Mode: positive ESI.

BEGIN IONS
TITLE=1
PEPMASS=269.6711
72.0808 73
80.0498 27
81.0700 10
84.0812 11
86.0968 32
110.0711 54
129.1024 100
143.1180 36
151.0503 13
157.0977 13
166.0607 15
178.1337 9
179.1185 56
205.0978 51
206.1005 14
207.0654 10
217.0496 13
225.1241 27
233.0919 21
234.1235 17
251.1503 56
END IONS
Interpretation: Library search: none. No formula scored well. The spectrum may be mixed. Observed at 8.5 min. CE 30.

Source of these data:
Mass spectrometer: Thermo Q Exactive Orbitrap
Run details: run type: pooled QC; chromatography: Reversed phase; Thermo Hypersil GOLD aQ (100 x 2.1mm,1.9um); material: Feces
Project: An anaerobic pathogen operates oxidative metabolism to colonize the inflamed intestine
